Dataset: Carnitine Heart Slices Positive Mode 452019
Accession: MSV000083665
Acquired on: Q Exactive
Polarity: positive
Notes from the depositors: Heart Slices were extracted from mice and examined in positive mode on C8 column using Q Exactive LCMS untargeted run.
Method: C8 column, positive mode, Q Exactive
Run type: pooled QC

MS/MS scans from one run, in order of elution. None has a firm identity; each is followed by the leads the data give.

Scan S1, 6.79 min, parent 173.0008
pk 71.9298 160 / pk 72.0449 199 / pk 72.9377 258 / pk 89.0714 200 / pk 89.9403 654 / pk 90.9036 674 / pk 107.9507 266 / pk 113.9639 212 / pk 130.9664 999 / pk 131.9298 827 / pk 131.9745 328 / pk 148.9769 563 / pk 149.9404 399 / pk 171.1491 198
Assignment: Reads as inorganic or metal-containing ion. (p = 0.80)

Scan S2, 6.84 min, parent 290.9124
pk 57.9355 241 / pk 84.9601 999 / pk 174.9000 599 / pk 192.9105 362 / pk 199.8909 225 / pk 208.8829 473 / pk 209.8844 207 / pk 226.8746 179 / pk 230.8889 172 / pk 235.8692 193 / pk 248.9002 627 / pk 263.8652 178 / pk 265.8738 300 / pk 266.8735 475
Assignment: Reads as inorganic or metal-containing ion. (p = 0.80)

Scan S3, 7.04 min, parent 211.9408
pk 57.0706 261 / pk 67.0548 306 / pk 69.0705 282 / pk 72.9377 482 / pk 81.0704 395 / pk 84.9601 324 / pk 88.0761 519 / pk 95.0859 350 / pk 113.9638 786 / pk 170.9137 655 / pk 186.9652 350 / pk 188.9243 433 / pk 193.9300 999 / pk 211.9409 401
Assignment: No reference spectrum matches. No formula scored well. Precursor loses H2O to 193.9300, H3PO4 to 113.9638.

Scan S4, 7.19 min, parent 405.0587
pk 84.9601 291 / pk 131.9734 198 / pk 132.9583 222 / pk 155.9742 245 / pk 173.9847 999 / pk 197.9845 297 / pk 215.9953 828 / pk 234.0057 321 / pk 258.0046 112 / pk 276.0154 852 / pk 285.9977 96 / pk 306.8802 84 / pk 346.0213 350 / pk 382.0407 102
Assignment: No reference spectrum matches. No formula scored well.

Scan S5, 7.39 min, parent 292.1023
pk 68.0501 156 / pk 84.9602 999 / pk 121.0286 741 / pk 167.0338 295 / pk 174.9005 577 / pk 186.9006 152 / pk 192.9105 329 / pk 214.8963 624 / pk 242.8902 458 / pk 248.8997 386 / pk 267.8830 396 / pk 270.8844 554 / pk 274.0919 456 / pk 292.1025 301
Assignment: Likely formula C11H17NO8 ([M+H]+, ion C11H18NO8+). Much of the strong signal is not assigned to this ion.
